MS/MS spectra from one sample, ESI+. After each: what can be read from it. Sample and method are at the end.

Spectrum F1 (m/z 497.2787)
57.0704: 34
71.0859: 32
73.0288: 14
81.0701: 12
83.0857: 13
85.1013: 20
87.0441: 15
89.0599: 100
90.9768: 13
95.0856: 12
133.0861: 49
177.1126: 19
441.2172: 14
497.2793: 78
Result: Ion formula C28H43NaO4P+; adduct and structure open. Another ion of the same compound would help confirm this. Retention 308 s.

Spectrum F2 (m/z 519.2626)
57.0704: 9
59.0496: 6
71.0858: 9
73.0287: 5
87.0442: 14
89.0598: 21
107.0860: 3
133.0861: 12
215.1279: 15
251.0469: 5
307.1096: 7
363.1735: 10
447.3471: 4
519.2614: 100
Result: Low-mass fragments fit 107.0860 C8H11+, 89.0598 C4H9O2+, 87.0442 C4H7O2+, 73.0287 C3H5O2+, 71.0858 C5H11+, 59.0496 C3H7O+, 57.0704 C4H9+. Often a marker: 89.0598 (polyethylene glycol unit); isomers are possible. No confident formula. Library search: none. Retention 308 s.

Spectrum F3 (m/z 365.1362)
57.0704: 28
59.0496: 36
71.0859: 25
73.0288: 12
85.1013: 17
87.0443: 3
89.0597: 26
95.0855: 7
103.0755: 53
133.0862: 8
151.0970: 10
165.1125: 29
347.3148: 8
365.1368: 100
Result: Low-mass fragments fit 95.0855 C7H11+, 89.0597 C4H9O2+, 87.0443 C4H7O2+, 85.1013 C6H13+, 73.0288 C3H5O2+, 71.0859 C5H11+, 59.0496 C3H7O+, 57.0704 C4H9+. Often a marker: 89.0597 (polyethylene glycol unit); isomers are possible. Candidate ion formulas, none certain: C15H26O8P+ (91% of fragment height); C20H22NaO5+ (91% of fragment height); C22H21O5+ (91% of fragment height). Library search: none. Retention 308 s.

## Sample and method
Organism or sample type: Homo sapiens
Acquired on: Q Exactive
Study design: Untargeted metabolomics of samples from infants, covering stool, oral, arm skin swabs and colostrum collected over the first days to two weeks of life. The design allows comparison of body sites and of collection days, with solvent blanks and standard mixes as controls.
Time: day 7
Method: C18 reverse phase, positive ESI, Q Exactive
Material: arm skin swab
Extract: ethanol-water (9:1)
